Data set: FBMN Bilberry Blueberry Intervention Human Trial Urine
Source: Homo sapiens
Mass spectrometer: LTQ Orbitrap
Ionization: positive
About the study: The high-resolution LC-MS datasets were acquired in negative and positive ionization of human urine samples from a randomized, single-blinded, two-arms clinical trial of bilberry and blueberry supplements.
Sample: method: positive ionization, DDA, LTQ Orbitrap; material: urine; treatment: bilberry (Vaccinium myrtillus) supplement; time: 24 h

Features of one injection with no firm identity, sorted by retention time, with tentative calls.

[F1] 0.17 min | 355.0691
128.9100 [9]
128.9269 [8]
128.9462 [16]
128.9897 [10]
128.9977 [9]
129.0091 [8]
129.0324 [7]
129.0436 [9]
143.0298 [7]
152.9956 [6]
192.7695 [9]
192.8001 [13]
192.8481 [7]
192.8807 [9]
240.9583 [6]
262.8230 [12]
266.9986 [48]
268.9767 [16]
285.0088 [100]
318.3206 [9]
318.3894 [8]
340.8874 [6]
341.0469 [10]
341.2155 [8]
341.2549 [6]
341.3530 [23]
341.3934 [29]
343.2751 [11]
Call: Reads as siloxane background ion. A better scan would help confirm this. Estimated probability 0.93.

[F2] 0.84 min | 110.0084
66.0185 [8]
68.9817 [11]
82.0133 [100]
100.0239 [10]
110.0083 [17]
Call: Reads as magnesium adduct ion (MgC3H4NO2+). Estimated probability 0.71.

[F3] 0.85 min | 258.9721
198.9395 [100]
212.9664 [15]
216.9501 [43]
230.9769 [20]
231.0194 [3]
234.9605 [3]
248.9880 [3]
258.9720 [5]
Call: Reads as inorganic or metal-containing ion. Estimated probability 0.80.

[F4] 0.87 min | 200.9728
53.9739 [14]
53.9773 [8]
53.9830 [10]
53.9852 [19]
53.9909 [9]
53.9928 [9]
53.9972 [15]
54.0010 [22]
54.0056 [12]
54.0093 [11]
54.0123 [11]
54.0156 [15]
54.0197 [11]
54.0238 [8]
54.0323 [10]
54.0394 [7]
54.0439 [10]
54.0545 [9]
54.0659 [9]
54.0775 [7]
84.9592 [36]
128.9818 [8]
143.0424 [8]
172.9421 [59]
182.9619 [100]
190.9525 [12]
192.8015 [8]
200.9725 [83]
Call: Reads as inorganic or metal-containing ion. A better scan would help confirm this. Estimated probability 0.78.

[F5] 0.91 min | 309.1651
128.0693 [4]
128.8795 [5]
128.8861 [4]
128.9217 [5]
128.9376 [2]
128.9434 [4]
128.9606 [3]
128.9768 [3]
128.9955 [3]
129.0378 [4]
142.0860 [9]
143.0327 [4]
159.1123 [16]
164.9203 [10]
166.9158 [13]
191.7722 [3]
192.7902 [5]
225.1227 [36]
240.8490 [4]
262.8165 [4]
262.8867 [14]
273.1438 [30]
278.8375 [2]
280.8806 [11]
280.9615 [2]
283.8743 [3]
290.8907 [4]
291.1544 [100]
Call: [M+H]+ of C12H24N2O7; best candidate, uncertain: fructosyl-lysine, NC(CCCCNCC(=O)C(O)C(O)C(O)CO)C(=O)O. A better scan would help confirm this. Estimated probability 0.53.
Structure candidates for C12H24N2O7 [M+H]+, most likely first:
  fructosyl-lysine, NC(CCCCNCC(=O)C(O)C(O)C(O)CO)C(=O)O, p=53%
  NC(CCCCNC(C=O)C(O)C(O)C(O)CO)C(=O)O, p=3%
  NCCCCC(NCC1(O)OCC(O)C(O)C1O)C(=O)O, p=3%
  something else, p=41%
Assigned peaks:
  142.0860 C7H12NO2+ (loss of C5H13NO5)
  143.0327 C6H7O4+ (loss of C6H18N2O3)
  159.1123 C7H15N2O2+ (loss of C5H10O5)
  225.1227 C11H17N2O3+ (loss of CH8O4)
  273.1438 C12H21N2O5+ (loss of 2 H2O)
  291.1544 C12H23N2O6+ (loss of H2O)

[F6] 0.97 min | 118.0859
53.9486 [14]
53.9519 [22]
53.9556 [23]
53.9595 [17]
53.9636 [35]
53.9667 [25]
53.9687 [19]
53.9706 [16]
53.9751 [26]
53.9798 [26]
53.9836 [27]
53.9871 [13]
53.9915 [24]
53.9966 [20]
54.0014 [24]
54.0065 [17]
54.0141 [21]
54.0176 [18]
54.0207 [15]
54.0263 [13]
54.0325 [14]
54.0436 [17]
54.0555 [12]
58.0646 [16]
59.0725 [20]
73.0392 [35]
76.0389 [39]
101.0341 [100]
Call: Ion formula probably C5H12NO2+. Much of the strong signal is not assigned to this ion.

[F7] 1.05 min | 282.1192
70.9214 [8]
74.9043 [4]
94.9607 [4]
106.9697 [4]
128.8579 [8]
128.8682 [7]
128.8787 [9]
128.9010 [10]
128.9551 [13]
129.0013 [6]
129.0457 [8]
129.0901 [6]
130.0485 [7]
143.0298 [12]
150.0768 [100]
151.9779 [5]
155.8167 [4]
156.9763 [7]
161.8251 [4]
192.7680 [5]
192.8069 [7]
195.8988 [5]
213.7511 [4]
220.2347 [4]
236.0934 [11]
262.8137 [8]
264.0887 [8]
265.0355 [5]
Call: Ion formula probably C11H16N5O4+. Estimated probability 0.66.
Assigned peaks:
  129.0901 C7H13O2+ (loss of C4H3N5O2)
  150.0768 C6H8N5+ (loss of C5H8O4)

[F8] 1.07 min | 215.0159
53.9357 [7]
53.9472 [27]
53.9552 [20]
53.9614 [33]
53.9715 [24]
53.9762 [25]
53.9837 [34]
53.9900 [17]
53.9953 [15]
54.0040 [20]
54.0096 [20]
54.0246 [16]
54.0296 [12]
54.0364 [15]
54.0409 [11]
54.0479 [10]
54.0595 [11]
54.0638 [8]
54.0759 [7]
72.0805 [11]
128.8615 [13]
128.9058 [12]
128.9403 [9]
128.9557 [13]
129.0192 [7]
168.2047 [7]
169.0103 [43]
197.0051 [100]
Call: [M+Na]+ of C6H8O7; best candidate, uncertain: Citric acid, O=C(O)CC(O)(CC(=O)O)C(=O)O. Much of the strong signal is not assigned to this ion.

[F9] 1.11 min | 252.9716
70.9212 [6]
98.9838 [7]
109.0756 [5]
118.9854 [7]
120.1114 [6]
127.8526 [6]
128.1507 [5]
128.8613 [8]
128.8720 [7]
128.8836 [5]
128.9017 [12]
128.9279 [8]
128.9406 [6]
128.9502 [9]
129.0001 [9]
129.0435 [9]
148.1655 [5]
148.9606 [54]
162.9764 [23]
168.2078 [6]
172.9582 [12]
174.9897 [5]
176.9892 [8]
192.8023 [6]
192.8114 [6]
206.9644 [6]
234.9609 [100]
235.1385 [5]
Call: Reads as inorganic or metal-containing ion. Estimated probability 0.65.

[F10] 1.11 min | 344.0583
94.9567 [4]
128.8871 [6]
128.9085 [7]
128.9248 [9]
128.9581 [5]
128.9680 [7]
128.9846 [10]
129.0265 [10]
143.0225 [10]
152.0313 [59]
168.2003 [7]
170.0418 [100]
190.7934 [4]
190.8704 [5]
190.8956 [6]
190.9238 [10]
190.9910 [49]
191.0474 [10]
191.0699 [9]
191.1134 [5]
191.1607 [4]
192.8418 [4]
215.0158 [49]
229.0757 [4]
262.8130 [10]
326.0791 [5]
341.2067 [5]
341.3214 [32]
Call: Ion formula probably C11H15NNaO10+. Class: Carboxylic acids and derivatives. Estimated probability 0.81.
Assigned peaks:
  152.0313 C5H7NNaO3+ (loss of C6H8O7)
  170.0418 C5H9NNaO4+ (loss of C6H6O6)
  215.0158 C6H8NaO7+ (loss of C5H7NO3)

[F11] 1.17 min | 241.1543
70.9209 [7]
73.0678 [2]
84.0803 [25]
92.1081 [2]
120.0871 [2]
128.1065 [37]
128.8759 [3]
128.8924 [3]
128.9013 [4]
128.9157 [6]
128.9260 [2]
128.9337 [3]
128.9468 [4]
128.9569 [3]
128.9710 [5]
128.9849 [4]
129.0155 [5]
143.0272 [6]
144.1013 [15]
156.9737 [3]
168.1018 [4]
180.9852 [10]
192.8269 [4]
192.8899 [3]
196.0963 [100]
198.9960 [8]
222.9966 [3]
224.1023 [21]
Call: Ion formula C12H21N2O3+; adduct and structure open. A better scan would help confirm this. Estimated probability 0.94.
Assigned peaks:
  84.0803 C5H10N+ (loss of C7H11NO3)
  128.1065 C7H14NO+ (loss of C5H7NO2)
  144.1013 C7H14NO2+ (loss of C5H7NO)
  168.1018 C9H14NO2+ (loss of C3H7NO)
  196.0963 C10H14NO3+ (loss of C2H7N)

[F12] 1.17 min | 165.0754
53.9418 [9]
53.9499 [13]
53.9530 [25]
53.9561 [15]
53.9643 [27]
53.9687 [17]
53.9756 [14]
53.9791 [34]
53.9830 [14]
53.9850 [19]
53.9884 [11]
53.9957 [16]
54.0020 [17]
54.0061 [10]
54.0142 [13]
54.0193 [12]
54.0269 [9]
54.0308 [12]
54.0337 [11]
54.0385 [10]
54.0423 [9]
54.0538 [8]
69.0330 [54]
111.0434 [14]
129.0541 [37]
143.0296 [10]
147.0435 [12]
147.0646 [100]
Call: Ion formula C6H13O5+; adduct and structure open. Much of the strong signal is not assigned to this ion.

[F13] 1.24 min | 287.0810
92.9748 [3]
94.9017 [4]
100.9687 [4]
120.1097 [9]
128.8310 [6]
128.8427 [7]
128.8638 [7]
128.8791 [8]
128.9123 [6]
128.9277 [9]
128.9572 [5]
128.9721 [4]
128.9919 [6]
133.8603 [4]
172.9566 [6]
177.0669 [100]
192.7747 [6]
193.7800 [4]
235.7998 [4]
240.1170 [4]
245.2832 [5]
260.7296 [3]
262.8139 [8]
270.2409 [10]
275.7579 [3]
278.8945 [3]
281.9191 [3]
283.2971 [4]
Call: Ion formula probably C9H21O6P2+. A better scan would help confirm this. Estimated probability 0.70.
Structure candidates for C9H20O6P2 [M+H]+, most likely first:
  CCC1(COP(C)(=O)OC)COP(C)(=O)OC1, p=29%
  something else, p=71%
Assigned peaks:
  177.0669 C7H14O3P+ (loss of C2H7O3P)

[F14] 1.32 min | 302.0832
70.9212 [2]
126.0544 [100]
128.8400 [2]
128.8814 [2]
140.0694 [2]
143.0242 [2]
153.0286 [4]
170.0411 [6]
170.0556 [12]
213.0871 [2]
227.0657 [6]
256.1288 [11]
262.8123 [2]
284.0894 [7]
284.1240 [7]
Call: Tentative formulas, best first: C8H20N3O5S2+, score 0.16. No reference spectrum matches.

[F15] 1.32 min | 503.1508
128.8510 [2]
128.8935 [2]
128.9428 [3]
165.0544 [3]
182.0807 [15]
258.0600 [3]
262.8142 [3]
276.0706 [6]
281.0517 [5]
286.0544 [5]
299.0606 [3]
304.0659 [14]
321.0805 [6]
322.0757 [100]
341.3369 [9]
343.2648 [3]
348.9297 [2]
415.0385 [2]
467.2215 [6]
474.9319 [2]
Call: Tentative formulas, best first: C20H27N2O13+, score 0.23. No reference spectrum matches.

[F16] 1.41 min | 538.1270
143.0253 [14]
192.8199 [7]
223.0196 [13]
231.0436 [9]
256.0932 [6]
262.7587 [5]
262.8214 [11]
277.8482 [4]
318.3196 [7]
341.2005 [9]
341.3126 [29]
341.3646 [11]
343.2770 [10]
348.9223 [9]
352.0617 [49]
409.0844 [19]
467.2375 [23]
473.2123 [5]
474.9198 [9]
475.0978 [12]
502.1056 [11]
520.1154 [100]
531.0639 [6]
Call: Precursor loses H2O to 520.1154, 2 H2O to 502.1056, C5H7NO3 to 409.0844. No formula scored well. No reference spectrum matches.

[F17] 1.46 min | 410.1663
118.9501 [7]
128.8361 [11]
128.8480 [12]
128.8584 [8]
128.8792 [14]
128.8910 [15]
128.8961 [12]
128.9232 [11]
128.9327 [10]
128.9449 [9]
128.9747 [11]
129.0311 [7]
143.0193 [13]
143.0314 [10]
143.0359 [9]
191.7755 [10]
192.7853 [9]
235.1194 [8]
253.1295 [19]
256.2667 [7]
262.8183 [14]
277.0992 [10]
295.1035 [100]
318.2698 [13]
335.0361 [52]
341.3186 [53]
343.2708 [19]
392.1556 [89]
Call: [M+H]+ of C17H23N5O7; best candidate, uncertain: Queuosine, N=c1nc(O)c2c(CNC3C=CC(O)C3O)cn(C3OC(CO)C(O)C3O)c2[nH]1. Much of the strong signal is not assigned to this ion.

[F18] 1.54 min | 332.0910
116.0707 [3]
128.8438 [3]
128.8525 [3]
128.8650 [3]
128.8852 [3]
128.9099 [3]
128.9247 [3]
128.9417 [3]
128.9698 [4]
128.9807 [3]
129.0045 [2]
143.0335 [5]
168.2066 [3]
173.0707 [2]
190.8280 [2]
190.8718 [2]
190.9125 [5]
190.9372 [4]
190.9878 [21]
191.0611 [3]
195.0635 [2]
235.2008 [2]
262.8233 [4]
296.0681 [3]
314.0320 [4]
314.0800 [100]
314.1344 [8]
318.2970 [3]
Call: Precursor loses H2O to 314.0800. Tentative formulas, best first: C20H14NO4+, score 0.51; C12H18N3O6S+, score 0.44. Under C20H14NO4+: fragments: 314.0800 C20H12NO3+, 143.0335 C6H7O4+. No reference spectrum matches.

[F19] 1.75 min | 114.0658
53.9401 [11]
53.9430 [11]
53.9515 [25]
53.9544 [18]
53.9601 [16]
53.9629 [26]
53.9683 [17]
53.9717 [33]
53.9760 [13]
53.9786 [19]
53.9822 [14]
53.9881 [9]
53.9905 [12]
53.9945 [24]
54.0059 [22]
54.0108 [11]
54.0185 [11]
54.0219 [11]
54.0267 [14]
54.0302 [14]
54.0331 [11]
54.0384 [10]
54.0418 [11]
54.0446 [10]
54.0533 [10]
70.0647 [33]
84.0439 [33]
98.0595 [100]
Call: Ion formula C4H8N3O+; adduct and structure open. A better scan would help confirm this. Much of the strong signal is not assigned to this ion.
